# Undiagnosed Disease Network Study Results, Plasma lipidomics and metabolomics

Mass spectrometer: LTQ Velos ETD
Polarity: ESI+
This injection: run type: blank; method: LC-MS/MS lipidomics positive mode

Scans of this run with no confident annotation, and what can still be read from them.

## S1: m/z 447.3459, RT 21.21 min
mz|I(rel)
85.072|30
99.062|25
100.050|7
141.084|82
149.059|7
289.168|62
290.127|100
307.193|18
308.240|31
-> Ion formula probably C28H47O4+. Some main peaks are unassigned, so the spectrum may be mixed.

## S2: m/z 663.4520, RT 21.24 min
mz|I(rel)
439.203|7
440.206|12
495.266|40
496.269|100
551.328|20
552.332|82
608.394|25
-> Likely Tris(2,4-di-tert-butylphenyl)phosphate, CC(C)(C)c1ccc(OP(=O)(Oc2ccc(C(C)(C)C)cc2C(C)(C)C)Oc2ccc(C(C)(C)C)cc2C(C)(C)C)c(C(C)(C)C)c1 (C42H63O4P, [M+H]+).

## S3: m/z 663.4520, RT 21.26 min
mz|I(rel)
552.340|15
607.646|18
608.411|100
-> Likely Tris(2,4-di-tert-butylphenyl)phosphate, CC(C)(C)c1ccc(OP(=O)(Oc2ccc(C(C)(C)C)cc2C(C)(C)C)Oc2ccc(C(C)(C)C)cc2C(C)(C)C)c(C(C)(C)C)c1 (C42H63O4P, [M+H]+). Likely class: Organic phosphoric acids and derivatives. This scan alone may not settle the call.
Peak formulas, by exact mass: 552.340: C34H49O4P+•
Possible structures for C42H63O4P [M+H]+ (probability): Tris(2,4-di-tert-butylphenyl)phosphate, CC(C)(C)c1ccc(OP(=O)(Oc2ccc(C(C)(C)C)cc2C(C)(C)C)Oc2ccc(C(C)(C)C)cc2C(C)(C)C)c(C(C)(C)C)c1 0.78 | other 0.22

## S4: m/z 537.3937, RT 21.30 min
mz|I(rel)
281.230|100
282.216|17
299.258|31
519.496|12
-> Ion formula probably C35H53O4+.

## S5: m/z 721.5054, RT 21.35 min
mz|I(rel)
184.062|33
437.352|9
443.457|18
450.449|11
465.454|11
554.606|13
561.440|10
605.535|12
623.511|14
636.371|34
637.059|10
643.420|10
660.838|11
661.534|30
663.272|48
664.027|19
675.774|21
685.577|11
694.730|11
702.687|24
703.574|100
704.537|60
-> Ion formula probably C38H73O12+. This scan alone may not settle the call.

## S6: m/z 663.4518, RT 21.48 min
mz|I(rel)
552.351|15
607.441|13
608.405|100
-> The ion is C42H64O4P+. This scan alone may not settle the call. Some main peaks are unassigned, so the spectrum may be mixed.

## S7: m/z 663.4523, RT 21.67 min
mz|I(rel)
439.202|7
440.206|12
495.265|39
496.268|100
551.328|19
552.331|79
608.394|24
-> Likely Tris(2,4-di-tert-butylphenyl)phosphate, CC(C)(C)c1ccc(OP(=O)(Oc2ccc(C(C)(C)C)cc2C(C)(C)C)Oc2ccc(C(C)(C)C)cc2C(C)(C)C)c(C(C)(C)C)c1 (C42H63O4P, [M+H]+).

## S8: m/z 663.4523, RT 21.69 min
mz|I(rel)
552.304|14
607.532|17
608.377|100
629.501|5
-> The ion is C42H64O4P+. This scan alone may not settle the call. Some main peaks are unassigned, so the spectrum may be mixed.
